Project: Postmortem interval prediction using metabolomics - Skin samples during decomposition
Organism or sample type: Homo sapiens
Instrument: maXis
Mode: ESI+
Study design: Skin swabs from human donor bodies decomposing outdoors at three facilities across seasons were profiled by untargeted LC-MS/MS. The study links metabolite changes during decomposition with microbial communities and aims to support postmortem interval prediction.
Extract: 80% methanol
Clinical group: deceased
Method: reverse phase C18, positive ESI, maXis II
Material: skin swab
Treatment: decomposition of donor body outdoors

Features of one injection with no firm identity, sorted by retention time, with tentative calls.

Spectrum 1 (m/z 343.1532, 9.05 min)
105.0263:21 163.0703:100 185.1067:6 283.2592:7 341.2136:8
Composition C20H23O5+; not identified further. This scan alone may not settle the call. Much of the strong signal is not assigned to this ion.

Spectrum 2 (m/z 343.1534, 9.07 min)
105.0082:6 105.0313:21 138.1335:5 162.9586:6 163.0470:8 163.0763:100[C10H11O2+ from *CC(C)OC(=O)c1ccccc1] 164.0630:10 164.0761:11 265.2466:5 297.1313:8 309.1819:5 341.2172:5 341.3027:9
[M+H]+ of C20H22O5, probably Di(propylene glycol) dibenzoate, CC(COCC(C)OC(=O)c1ccccc1)OC(=O)c1ccccc1. This scan alone may not settle the call. Estimated probability 0.71.
Structure candidates for C20H22O5 [M+H]+, most likely first: Di(propylene glycol) dibenzoate, CC(COCC(C)OC(=O)c1ccccc1)OC(=O)c1ccccc1 (71%) | 3-(3-benzoyloxypropoxy)propyl benzoate, O=C(OCCCOCCCOC(=O)c1ccccc1)c1ccccc1 (9%) | 2-(2-benzoyloxypropoxy)propyl benzoate, CC(COC(=O)c1ccccc1)OCC(C)OC(=O)c1ccccc1 (7%) | none of these (13%)

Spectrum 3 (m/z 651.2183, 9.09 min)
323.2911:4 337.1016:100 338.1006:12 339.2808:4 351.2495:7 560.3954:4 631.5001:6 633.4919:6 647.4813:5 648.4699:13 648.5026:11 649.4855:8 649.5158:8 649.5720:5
Tentative composition C36H36NaO10+. Estimated probability 0.59.

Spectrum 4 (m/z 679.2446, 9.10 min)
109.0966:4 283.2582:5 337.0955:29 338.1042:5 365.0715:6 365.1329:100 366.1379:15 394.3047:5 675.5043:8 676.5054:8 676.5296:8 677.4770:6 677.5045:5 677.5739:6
No annotation.

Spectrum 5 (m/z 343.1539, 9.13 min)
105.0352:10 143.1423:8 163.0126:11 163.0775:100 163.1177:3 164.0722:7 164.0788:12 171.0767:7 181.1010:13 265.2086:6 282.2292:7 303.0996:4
Composition C20H23O5+; not identified further. This scan alone may not settle the call. Much of the strong signal is not assigned to this ion.

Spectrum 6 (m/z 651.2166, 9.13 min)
173.0958:5[C12H13O+] 298.2062:4 335.2625:8 337.0999:100 337.2745:5 338.1068:10 339.2905:7 351.2437:8 599.4771:5 617.4428:4 635.5344:4 648.5022:10 649.4360:5 649.5058:12
Composition C36H36NaO10+; not identified further. This scan alone may not settle the call. Estimated probability 0.95.

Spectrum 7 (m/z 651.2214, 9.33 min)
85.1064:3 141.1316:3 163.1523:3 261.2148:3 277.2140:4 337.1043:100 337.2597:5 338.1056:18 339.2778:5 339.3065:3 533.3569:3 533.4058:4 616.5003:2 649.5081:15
Composition C36H36NaO10+; not identified further. This scan alone may not settle the call. Estimated probability 0.92.

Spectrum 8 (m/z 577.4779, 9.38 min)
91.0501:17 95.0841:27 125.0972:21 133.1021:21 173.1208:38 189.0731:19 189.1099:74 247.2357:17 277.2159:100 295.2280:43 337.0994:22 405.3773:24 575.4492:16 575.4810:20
Composition C36H65O5+; not identified further. This scan alone may not settle the call.

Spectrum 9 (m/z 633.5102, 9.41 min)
151.1111:31[C10H15O+] 179.1405:32[C7H19N2O3+] 277.2138:62 283.2646:53[C18H35O2+] 284.2680:50 323.2892:42 339.2534:32[C20H35O4+] 339.2874:70[C21H39O3+] 353.2608:93 615.4743:80 616.5135:58 617.5153:60 631.4919:97 633.5103:100[C34H69N2O8+ (precursor)]
Tentative composition C34H69N2O8+. This scan alone may not settle the call. Estimated probability 0.69.
Structure candidates for C34H68N2O8 [M+H]+, most likely first: rhizochalin, CC(N)C(O)CCCCCCCC(=O)CCCCCCCCCCCCCCC(OC1OC(CO)C(O)C(O)C1O)C(C)N (30%) | CC(N)C(O)CCCCCCCCCCCCCCC(=O)CCCCCCCC(OC1OC(CO)C(O)C(O)C1O)C(C)N (3%) | none of these (67%)

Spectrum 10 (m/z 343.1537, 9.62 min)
105.0389:19 135.0414:15 163.0756:100[C10H11O2+ (C10H12O3 lost)] 289.1028:12 307.1784:8 340.0574:11
Tentative composition C20H23O5+. Estimated probability 0.73.
Structure candidates for C20H22O5 [M+H]+, most likely first: Di(propylene glycol) dibenzoate, CC(COCC(C)OC(=O)c1ccccc1)OC(=O)c1ccccc1 (30%) | oleiferin C, CC(Cc1ccc2c(c1)OCO2)C(C)C(O)c1ccc2c(c1)OCO2 (4%) | none of these (66%)

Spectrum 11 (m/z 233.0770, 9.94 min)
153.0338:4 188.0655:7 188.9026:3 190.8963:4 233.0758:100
Tentative composition C11H14NaO4+. Another ion of the same compound would help confirm this.
